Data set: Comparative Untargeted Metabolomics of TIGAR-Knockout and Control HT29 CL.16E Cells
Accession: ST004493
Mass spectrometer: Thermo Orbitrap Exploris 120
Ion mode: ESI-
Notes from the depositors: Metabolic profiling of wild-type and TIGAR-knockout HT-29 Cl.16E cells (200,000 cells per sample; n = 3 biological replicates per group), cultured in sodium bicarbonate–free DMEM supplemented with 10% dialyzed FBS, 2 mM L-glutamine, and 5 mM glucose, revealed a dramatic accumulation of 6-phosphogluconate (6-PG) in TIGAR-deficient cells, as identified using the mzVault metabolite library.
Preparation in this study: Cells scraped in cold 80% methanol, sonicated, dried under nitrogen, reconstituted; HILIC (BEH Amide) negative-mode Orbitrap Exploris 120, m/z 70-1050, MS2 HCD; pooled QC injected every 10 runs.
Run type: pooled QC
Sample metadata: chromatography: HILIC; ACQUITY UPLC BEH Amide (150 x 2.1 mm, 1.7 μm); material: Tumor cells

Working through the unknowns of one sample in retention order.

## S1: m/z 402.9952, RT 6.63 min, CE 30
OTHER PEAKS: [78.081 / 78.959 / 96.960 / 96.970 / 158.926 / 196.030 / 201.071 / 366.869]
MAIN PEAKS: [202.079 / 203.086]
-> Ion formula C9H13N2O12P2-; adduct and structure open. Some main peaks are unassigned, so the spectrum may be mixed.

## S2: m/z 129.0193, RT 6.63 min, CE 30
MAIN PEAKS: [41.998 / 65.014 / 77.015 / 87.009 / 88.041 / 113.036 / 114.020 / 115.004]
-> Ion formula C5H5O4-; adduct and structure open. Some main peaks are unassigned, so the spectrum may be mixed.

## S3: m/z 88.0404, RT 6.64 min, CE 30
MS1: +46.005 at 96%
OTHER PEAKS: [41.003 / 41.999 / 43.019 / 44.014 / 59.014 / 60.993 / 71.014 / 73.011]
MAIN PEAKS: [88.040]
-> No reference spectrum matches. Formula: undetermined. Neutral losses: CH3NO to 43.019, C2H6O to 41.999. Low-mass fragments fit 71.014 C3H3O2-, 59.014 C2H3O2-, 43.019 C2H3O-, 41.003 C2HO-.

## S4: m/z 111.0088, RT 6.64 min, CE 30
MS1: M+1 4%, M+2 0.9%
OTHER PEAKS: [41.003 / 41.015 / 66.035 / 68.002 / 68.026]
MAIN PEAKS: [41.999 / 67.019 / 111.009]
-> Ion formula C5H3O3-; adduct and structure open. Possibly formed in the source.

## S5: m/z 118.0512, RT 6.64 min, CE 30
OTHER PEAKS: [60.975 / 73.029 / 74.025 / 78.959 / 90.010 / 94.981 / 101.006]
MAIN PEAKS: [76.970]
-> Ion formula probably C4H8NO3-. Some main peaks are unassigned, so the spectrum may be mixed.

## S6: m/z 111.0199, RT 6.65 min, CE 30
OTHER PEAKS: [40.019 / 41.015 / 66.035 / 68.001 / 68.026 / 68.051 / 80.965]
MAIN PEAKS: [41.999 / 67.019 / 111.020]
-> Likely formula C4H4N2O2 ([M-H]-, ion C4H3N2O2-). The spectrum may be mixed.

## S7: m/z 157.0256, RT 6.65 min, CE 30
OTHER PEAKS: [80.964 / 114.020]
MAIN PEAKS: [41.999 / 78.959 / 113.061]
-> Ion formula probably C5H5N2O4-.

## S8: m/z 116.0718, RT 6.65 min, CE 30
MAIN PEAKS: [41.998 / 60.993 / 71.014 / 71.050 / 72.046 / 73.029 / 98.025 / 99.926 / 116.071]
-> Likely formula C5H11NO2 ([M-H]-, ion C5H10NO2-).

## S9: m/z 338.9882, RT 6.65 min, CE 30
OTHER PEAKS: [126.056 / 158.925 / 203.086 / 278.873 / 338.988 [C6H13O12P2- precursor]]
MAIN PEAKS: [78.959 [O3P-] / 96.970 [H2O4P-] / 202.079 / 241.012 [C6H10O8P- loss of H3PO4] / 320.907]
-> Ion formula C6H13O12P2-; adduct and structure open. A better scan would help confirm this. Estimated probability 0.94. The spectrum may be mixed.

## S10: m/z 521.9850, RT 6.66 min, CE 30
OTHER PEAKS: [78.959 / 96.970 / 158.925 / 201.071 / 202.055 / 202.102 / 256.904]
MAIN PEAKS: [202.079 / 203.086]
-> Ion formula C10H15N5O14P3-; adduct and structure open.

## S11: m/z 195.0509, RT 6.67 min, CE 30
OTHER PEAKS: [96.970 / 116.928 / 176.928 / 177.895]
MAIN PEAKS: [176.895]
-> Ion formula probably C6H11O7-. The call may need more than this one scan. The spectrum may be mixed.

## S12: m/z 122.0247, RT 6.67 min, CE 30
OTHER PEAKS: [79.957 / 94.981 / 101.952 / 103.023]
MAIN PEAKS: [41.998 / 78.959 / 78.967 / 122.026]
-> Likely formula C6H5NO2 ([M-H]-, ion C6H4NO2-).

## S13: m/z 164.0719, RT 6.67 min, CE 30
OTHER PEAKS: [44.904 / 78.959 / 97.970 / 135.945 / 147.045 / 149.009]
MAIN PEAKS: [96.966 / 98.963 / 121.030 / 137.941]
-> Ion formula C9H10NO2-; adduct and structure open.

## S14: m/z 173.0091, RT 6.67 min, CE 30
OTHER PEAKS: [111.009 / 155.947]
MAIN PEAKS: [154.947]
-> Ion formula C6H5O6-; adduct and structure open. This ion alone may not settle the call. Some main peaks are unassigned, so the spectrum may be mixed. The spectrum may be mixed.

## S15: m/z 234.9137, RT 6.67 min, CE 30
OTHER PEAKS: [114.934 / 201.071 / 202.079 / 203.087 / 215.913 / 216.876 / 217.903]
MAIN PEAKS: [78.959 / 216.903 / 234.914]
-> Likely inorganic or metal-containing ion. Estimated probability 0.80.

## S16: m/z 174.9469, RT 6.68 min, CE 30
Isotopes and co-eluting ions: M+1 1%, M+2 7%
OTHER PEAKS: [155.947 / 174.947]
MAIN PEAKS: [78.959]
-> Likely inorganic or metal-containing ion. A better scan would help confirm this. Estimated probability 0.78.

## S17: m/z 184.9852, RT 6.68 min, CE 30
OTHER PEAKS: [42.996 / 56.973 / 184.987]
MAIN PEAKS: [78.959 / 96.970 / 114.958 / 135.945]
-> Ion formula probably C3H6O7P-. This ion alone may not settle the call. The spectrum may be mixed.

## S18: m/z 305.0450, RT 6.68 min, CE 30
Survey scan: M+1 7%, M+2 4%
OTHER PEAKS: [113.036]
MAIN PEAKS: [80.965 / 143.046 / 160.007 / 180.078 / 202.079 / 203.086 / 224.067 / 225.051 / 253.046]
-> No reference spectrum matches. Formula: undetermined. Low-mass fragments fit 143.046 C5H7N2O3-, 113.036 C4H5N2O2-.

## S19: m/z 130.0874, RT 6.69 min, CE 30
OTHER PEAKS: [86.025 [C3H4NO2- loss of C3H8] / 112.041]
MAIN PEAKS: [58.030 [C2H4NO- loss of C4H8O] / 85.030 [C4H5O2- loss of C2H7N] / 114.019 / 128.036 / 130.087 [C6H12NO2- precursor]]
-> Ion formula C6H12NO2-; adduct and structure open. Estimated probability 0.98. The spectrum may be mixed.

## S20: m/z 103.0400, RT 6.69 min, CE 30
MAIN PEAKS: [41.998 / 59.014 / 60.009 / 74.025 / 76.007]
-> Ion formula C4H7O3-; adduct and structure open.

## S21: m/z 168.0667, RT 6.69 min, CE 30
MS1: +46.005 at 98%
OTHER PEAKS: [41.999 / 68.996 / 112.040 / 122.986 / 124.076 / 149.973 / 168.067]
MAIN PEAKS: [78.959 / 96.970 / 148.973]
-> Likely inorganic or metal-containing ion. Estimated probability 0.80.

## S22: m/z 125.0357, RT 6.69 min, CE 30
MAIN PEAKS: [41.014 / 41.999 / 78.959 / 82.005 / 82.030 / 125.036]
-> Ion formula C5H5N2O2-; adduct and structure open.

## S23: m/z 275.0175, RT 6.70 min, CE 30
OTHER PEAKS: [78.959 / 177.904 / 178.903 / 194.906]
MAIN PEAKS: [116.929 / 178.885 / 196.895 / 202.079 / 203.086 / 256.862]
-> Ion formula C6H12O10P-; adduct and structure open. Some main peaks are unassigned, so the spectrum may be mixed. The spectrum may be mixed.

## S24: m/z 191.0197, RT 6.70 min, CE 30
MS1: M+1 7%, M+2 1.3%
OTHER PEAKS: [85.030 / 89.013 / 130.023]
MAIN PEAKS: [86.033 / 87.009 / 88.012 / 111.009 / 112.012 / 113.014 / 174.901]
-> Ion formula C6H7O7-; adduct and structure open. Some main peaks are unassigned, so the spectrum may be mixed.

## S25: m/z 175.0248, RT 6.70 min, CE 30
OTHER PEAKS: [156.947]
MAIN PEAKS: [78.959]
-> Ion formula probably C6H7O6-. Some main peaks are unassigned, so the spectrum may be mixed.

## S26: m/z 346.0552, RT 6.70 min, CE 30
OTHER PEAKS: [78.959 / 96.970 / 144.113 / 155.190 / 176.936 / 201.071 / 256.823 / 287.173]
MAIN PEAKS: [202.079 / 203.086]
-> Ion formula probably C10H13N5O7P-. Some main peaks are unassigned, so the spectrum may be mixed.

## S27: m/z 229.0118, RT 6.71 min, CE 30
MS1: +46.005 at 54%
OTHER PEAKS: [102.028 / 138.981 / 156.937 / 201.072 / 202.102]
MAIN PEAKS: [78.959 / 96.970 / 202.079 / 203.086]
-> Ion formula C5H10O8P-; adduct and structure open. Some main peaks are unassigned, so the spectrum may be mixed.

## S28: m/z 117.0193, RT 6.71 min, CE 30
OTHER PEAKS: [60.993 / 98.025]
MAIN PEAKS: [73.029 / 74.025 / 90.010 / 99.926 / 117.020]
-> Ion formula C4H5O4-; adduct and structure open. The spectrum may be mixed.

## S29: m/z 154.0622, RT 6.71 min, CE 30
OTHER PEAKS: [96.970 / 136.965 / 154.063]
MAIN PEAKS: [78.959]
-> Ion formula probably C6H8N3O2-. Some main peaks are unassigned, so the spectrum may be mixed. The spectrum may be mixed.

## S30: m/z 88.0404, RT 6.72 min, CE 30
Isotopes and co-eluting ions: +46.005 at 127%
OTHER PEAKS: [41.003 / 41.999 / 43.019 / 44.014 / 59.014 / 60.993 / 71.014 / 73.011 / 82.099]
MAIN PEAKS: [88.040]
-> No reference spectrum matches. Formula: undetermined. Neutral losses: CH3NO to 43.019. Low-mass fragments fit 71.014 C3H3O2-, 59.014 C2H3O2-, 43.019 C2H3O-, 41.003 C2HO-.

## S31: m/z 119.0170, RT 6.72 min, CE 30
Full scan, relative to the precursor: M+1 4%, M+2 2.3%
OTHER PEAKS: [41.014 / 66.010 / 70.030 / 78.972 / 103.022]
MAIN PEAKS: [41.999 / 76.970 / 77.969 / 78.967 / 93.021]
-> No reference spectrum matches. Formula: undetermined. Neutral losses: C3H6 to 76.970.

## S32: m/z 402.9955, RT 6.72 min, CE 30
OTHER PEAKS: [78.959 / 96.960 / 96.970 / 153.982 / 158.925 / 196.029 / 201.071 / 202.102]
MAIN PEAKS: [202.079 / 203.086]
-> Ion formula C9H13N2O12P2-; adduct and structure open. Some main peaks are unassigned, so the spectrum may be mixed.

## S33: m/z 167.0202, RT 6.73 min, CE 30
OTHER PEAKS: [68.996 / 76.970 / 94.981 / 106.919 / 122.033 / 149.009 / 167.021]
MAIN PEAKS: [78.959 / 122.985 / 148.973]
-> Likely inorganic or metal-containing ion. Estimated probability 0.80. The spectrum may be mixed.

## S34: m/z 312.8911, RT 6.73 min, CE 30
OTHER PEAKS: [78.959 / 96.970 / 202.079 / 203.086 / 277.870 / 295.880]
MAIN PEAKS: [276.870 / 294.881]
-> Likely inorganic or metal-containing ion. Estimated probability 0.80.
